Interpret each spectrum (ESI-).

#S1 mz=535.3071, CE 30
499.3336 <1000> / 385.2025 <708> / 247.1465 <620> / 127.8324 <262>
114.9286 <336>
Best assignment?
The ion is C28H44ClN4O4-. This ion alone may not settle the call. Observed at 367 s.

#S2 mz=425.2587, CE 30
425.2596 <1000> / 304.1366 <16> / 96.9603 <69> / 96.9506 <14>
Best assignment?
Tentative composition C20H41O7S-. Observed at 370 s.
Ranked candidates for C20H42O7S [M-H]-: 2-[2-(2-tetradecoxyethoxy)ethoxy]ethyl hydrogen sulfate, CCCCCCCCCCCCCCOCCOCCOCCOS(=O)(=O)O (43%) | not listed (57%)
Peaks: 96.9603: HO4S- | 425.2596: precursor

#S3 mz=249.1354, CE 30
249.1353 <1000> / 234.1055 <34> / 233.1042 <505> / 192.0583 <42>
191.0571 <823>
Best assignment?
Tentative composition C11H21O6-. This ion alone may not settle the call. Observed at 373 s.
Peaks: 191.0571: C7H11O6- (C4H10 lost) | 233.1042: C10H17O6- (CH4 lost) | 249.1353: precursor

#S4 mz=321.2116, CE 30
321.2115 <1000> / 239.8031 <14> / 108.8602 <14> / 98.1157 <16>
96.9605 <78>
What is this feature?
Tentative composition C16H33O4S-. Class: Organic sulfuric acids and derivatives. Observed at 367 s.
Ranked candidates for C16H34O4S [M-H]-: Hexadecyl sulfate, CCCCCCCCCCCCCCCCOS(=O)(=O)O (29%) | 2-hexyldecyl hydrogen sulfate, CCCCCCCCC(CCCCCC)COS(=O)(=O)O (4%) | hexadecan-2-yl hydrogen sulfate, CCCCCCCCCCCCCCC(C)OS(=O)(=O)O (4%) | 7-methylpentadecyl hydrogen sulfate, CCCCCCCCC(C)CCCCCCOS(=O)(=O)O (3%) | not listed (60%)
Peaks: 96.9605: HO4S- | 321.2115: precursor

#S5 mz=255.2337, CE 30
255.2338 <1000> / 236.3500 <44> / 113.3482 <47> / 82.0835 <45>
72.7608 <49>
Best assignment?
Tentative composition C16H31O2-. This scan alone may not settle the call. Observed at 367 s.

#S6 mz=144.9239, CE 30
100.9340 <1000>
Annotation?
Likely inorganic or metal-containing ion. This scan alone may not settle the call. Observed at 369 s.

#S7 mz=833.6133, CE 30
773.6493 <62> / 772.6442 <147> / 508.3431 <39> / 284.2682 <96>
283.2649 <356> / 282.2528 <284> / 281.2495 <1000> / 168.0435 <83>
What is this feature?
[M+HCOO]- of PC 36:1, C44H86NO8P. What was isolated is the M+1 isotope of that ion. Observed at 373 s.

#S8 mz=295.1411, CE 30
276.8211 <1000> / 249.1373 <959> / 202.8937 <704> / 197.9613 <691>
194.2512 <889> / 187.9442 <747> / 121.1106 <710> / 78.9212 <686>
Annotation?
Tentative composition C12H23O8-. This scan alone may not settle the call. Much of the strong signal is not assigned to this ion. Observed at 373 s.

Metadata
Species: Acinetobacter johnsonii
Acquired on: Thermo Orbitrap Exploris 120
Strain: isolate F22
Group: psychrophile
Treatment: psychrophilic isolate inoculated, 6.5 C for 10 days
Method: negative ion mode
Material: sterilized milk culture
This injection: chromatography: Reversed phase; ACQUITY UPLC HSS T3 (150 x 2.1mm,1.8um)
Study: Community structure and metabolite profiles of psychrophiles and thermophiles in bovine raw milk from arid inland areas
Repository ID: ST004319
